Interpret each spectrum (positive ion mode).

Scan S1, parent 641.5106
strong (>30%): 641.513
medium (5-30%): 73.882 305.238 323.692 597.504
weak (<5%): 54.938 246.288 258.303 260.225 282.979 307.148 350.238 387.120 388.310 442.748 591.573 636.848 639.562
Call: Best ion formula, uncertain: C39H70NaO5+. This ion alone may not settle the call. It comes off at 6.4 min.

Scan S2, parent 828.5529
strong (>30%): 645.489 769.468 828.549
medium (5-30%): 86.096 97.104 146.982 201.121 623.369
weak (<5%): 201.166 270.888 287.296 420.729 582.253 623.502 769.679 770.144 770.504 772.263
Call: Best ion formula, uncertain: C46H80NNaO8P+. It comes off at 4.8 min.
Peaks: 86.096 C5H12N+; 146.982 C2H5NaO4P+; 645.489 C43H65O4+; 828.549 C46H80NNaO8P+ (precursor)

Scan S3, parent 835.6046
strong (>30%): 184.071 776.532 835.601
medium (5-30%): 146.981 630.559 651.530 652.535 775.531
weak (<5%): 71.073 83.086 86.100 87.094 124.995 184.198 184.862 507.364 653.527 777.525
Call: Best ion formula, uncertain: C46H86NNaO8P+. The selected precursor is its M+1 isotope peak. It comes off at 5.8 min.

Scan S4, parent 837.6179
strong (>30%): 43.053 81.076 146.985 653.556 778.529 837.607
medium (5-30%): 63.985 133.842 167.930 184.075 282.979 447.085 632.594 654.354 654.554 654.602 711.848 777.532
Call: Best ion formula, uncertain: C46H88NNaO8P+. The selected precursor is its M+1 isotope peak. It comes off at 6.3 min.

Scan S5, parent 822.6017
strong (>30%): 763.524 822.595
medium (5-30%): 86.095 146.979 184.074 617.557 639.538
weak (<5%): 320.201 440.405 466.232 502.325 524.144 524.300 608.116 639.779 640.537 764.556 819.617
Call: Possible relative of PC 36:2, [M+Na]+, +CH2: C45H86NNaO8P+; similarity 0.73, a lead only. It comes off at 5.9 min.

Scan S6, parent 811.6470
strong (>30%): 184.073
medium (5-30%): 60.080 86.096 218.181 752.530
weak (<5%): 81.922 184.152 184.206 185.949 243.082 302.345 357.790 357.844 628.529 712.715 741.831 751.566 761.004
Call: By mass alone: 86.096 C5H12N+, 60.080 C3H10N+. It comes off at 6.2 min.

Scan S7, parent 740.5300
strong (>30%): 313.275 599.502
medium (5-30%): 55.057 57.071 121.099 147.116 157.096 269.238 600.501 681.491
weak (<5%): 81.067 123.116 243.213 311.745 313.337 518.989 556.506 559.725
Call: Best ion formula, uncertain: C41H74NO10+. The call may need more than this one scan. It comes off at 5.1 min.
Peaks: 123.116 C9H15+; 147.116 C11H15+; 313.275 C22H35N+•; 599.502 C39H67O4+; 600.501 C38H66NO4+; 681.491 C39H69O9+ (C2H5NO lost)

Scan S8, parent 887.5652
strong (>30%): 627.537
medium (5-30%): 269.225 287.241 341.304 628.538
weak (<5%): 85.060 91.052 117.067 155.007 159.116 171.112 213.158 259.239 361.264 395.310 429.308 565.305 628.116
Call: A weak lead: PI 38:4, C47H83O13P, [M+H]+. This ion alone may not settle the call. It comes off at 4.9 min.
Peaks: 269.225 C20H29+; 341.304 C21H41O3+; 627.537 C41H71O4+

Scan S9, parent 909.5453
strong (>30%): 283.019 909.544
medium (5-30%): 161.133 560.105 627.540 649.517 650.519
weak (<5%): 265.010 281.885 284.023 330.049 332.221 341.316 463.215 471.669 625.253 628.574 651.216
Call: Likely formula C47H83O13P ([M+Na]+, ion C47H83NaO13P+). It comes off at 4.9 min.
Peaks: 161.133 C12H17+; 283.019 C6H13NaO9P+; 909.544 C47H83NaO13P+ (precursor)

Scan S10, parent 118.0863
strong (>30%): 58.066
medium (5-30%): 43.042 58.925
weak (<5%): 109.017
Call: Ion formula C5H12NO2+; adduct and structure open. It comes off at 4.8 min.

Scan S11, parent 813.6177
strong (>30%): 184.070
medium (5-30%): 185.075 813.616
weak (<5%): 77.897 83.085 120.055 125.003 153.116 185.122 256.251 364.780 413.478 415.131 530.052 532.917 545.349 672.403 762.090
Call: Best ion formula, uncertain: C46H87NO8P+. The selected precursor is its M+1 isotope peak. It comes off at 6.0 min.

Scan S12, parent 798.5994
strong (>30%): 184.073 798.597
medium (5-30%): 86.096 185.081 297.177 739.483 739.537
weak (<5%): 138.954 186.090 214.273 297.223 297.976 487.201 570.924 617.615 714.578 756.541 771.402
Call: Best ion formula, uncertain: C45H85NO8P+. Likely class: Glycerophospholipids. It comes off at 5.4 min.
Peaks: 86.096 C5H12N+; 184.073 C5H15NO4P+; 185.081 C9H13O4+; 798.597 C45H85NO8P+ (precursor)

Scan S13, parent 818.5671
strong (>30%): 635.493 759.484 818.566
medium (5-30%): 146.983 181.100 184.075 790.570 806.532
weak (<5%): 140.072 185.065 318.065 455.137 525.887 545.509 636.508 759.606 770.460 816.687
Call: Best ion formula, uncertain: C47H81NO8P+. It comes off at 5.2 min.

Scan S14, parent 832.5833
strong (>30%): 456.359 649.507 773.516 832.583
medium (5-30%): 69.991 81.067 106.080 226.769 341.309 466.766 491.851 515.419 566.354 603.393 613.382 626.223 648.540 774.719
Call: Best ion formula, uncertain: C46H84NNaO8P+. It comes off at 5.6 min.
Peaks: 341.309 C24H39N+•; 515.419 C28H61NaO4P+; 613.382 C31H59NaO8P+; 832.583 C46H84NNaO8P+ (precursor)

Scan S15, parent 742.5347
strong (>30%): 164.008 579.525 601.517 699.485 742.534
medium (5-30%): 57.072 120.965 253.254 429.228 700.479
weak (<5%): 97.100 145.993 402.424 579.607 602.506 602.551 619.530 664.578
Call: A weak lead: PE 34:0, C39H78NO8P, [M+Na]+. It comes off at 6.2 min.
Peaks: 164.008 C2H8NNaO4P+; 601.517 C37H70NaO4+; 742.534 C39H78NNaO8P+ (precursor)

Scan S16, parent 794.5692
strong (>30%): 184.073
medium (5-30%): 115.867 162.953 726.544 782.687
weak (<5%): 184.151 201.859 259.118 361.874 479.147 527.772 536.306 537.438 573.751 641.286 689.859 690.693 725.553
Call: Best ion formula, uncertain: C45H81NO8P+. Likely class: Glycerophospholipids. It comes off at 4.6 min.
Peaks: 184.073 C5H15NO4P+; 726.544 C41H77NO7P+ (C4H4O lost)

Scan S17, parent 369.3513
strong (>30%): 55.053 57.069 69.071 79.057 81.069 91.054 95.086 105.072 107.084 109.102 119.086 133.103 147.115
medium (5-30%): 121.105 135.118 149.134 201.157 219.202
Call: Ion formula C27H45+; adduct and structure open. It comes off at 4.8 min.

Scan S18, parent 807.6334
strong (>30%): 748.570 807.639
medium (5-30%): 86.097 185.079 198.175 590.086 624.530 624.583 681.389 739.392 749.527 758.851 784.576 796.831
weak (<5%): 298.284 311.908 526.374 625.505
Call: Best ion formula, uncertain: C45H89N2NaO6P+. It comes off at 6.1 min.

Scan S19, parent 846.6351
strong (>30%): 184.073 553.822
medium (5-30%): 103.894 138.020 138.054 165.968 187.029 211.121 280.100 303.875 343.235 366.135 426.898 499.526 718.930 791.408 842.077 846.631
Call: Best ion formula, uncertain: C48H90NNaO7P+. This ion alone may not settle the call. It comes off at 6.3 min.
Peaks: 138.054 C7H8NO2+; 499.526 C36H67+; 846.631 C48H90NNaO7P+ (precursor)

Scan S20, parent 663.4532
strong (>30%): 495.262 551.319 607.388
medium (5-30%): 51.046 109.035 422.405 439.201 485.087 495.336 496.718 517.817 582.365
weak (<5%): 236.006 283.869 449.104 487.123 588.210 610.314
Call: Ion formula C42H64O4P+; adduct and structure open. A better scan would help confirm this. It comes off at 6.0 min.

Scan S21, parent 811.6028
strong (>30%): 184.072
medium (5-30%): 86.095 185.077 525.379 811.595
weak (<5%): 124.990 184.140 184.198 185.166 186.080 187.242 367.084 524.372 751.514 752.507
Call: Best ion formula, uncertain: C46H85NO8P+. The selected precursor is its M+1 isotope peak. It comes off at 5.6 min.

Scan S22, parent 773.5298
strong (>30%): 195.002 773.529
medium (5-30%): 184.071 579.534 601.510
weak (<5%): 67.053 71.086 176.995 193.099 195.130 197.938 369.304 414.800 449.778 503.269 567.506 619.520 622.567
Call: Best ion formula, uncertain: C40H79NaO10P+. It comes off at 5.5 min.
Peaks: 195.002 C3H9NaO6P+; 773.529 C40H79NaO10P+ (precursor)

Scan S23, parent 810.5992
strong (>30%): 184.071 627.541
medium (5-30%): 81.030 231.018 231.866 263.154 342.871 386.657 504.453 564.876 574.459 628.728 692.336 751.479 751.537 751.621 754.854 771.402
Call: Best ion formula, uncertain: C46H85NO8P+. It comes off at 6.3 min.

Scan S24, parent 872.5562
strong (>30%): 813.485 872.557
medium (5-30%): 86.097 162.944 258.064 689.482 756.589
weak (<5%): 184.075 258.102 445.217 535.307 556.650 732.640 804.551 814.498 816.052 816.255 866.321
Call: Mass differences fit C3H9N to 813.485. By mass alone: 86.097 C5H12N+. It comes off at 5.4 min.

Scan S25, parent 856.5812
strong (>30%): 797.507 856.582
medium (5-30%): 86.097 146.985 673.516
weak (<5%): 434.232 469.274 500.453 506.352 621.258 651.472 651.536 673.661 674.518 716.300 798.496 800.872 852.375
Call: Likely formula C48H84NO8P ([M+Na]+, ion C48H84NNaO8P+). It comes off at 5.3 min.
Peaks: 86.097 C5H12N+; 146.985 C4H4O4P+; 797.507 C45H75NaO8P+ (C3H9N lost); 856.582 C48H84NNaO8P+ (precursor)

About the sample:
Organism: Mus musculus
Study design: Plasma from NOD mice that progressed to type 1 diabetes or stayed non-diabetic was profiled by metabolomics and lipidomics to find biomarkers of beta-cell destruction and disease progression.
Preparation in this study: Plasma lipidomics by CSH column LC-QTOF (Agilent 6530B), positive mode, MS/MS of pooled samples.
Method: CSH lipidomics, positive mode, MS/MS, Agilent 6530B QTOF
Health: non-diabetic
Strain: NOD
Material: plasma
Project: Metabolomics Workbench ST000075 - GNPS - Combined Metabolomics and Lipidomics of Type 1 Diabetes (QTOF)
MassIVE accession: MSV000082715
